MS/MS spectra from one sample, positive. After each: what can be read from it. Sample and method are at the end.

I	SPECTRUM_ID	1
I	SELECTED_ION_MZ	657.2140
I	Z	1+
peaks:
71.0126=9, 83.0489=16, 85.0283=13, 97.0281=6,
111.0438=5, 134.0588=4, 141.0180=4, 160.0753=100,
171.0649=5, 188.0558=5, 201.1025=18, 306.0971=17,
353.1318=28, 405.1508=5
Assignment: Small ions: 85.0283 C4H5O2+, 71.0126 C3H3O2+. Ranked ion formulas (unconfirmed): C28H37N2O16+, score 0.17. tR 2.9 min.

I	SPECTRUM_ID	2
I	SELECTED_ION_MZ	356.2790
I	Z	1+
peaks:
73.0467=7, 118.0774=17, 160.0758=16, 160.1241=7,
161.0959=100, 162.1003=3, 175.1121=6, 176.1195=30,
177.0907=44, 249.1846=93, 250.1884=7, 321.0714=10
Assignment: [M+NH4]+ of C20H34O4; best candidate, uncertain: 1,4-bis(2-tert-butylperoxypropan-2-yl)benzene, CC(C)(C)OOC(C)(C)c1ccc(C(C)(C)OOC(C)(C)C)cc1. (p = 0.56). tR 2.9 min.
Candidates for C20H34O4 [M+NH4]+, with the chance of each: 0.56 1,4-bis(2-tert-butylperoxypropan-2-yl)benzene, CC(C)(C)OOC(C)(C)c1ccc(C(C)(C)OOC(C)(C)C)cc1; 0.44 none of these
Peak assignments: m/z 118.0774 C9H10+•; m/z 160.0758 C10H10NO+; m/z 161.0959 C11H13O+; m/z 175.1121 C12H15O+; m/z 176.1195 C12H16O+•; m/z 177.0907 C11H13O2+

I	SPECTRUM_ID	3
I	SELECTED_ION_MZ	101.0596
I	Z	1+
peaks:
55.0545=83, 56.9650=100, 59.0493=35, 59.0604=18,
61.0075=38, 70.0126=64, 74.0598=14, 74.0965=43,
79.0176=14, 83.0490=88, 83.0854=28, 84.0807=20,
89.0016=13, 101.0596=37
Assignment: Mass differences fit H2O to 83.0490, C2H2O to 59.0493, CH2O2 to 55.0545. Small ions: 83.0490 C5H7O+, 59.0604 C2H7N2+, 59.0493 C3H7O+, 55.0545 C4H7+. tR 2.9 min.

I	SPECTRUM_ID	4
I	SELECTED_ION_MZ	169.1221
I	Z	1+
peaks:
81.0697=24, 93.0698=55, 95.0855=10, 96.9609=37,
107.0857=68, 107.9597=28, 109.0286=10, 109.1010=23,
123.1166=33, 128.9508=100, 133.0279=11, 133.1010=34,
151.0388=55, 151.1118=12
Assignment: C10H17O2+; most likely C10H16O2 as [M+H]+. No structure assigned. (p = 0.92). tR 2.9 min.
Peak assignments: m/z 81.0697 C6H9+; m/z 93.0698 C7H9+; m/z 95.0855 C7H11+; m/z 107.0857 C8H11+; m/z 109.1010 C8H13+; m/z 123.1166 C9H15+; m/z 133.1010 C10H13+; m/z 151.1118 C10H15O+

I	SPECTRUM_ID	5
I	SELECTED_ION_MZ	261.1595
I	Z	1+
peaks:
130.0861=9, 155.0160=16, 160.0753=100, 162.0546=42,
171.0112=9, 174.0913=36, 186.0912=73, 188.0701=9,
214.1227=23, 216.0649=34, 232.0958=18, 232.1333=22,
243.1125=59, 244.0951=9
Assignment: C15H21N2O2+; most likely C15H20N2O2 as [M+H]+. No structure assigned. (p = 0.85). tR 2.9 min.
Peak assignments: m/z 130.0861 C6H12NO2+; m/z 160.0753 C10H10NO+; m/z 162.0546 C9H8NO2+; m/z 174.0913 C11H12NO+; m/z 186.0912 C12H12NO+; m/z 188.0701 C11H10NO2+; m/z 214.1227 C14H16NO+; m/z 232.1333 C14H18NO2+

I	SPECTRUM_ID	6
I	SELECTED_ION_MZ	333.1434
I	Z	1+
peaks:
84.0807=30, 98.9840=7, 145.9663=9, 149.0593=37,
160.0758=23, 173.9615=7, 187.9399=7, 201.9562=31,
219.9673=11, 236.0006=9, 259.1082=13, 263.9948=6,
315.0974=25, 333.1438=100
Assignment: Small ions: 84.0807 C5H10N+. Often a marker: 84.0807 (lysine or pipecolate immonium); isomers are possible. tR 2.9 min.

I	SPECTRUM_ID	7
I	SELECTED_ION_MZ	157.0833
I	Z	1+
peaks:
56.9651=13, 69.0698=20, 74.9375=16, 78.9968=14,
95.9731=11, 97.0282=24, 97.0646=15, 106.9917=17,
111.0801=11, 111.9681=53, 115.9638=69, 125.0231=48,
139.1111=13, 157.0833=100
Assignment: Best ion formula, uncertain: C6H14NaO3+. This scan alone may not settle the call. Some main peaks are unassigned, so the spectrum may be mixed. tR 3.0 min.

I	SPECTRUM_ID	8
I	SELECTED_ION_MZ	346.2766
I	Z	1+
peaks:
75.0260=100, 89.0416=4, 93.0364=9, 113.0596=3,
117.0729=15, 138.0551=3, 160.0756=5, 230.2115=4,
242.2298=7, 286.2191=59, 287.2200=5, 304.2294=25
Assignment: Mass differences fit C3H6 to 304.2294. Ranked ion formulas (unconfirmed): C19H40NO2S+, score 0.45. tR 3.0 min.

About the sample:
The study covers: Aspergillaceae sp., Meruliaceae sp.
Mass spectrometer: Q Exactive Plus
Sample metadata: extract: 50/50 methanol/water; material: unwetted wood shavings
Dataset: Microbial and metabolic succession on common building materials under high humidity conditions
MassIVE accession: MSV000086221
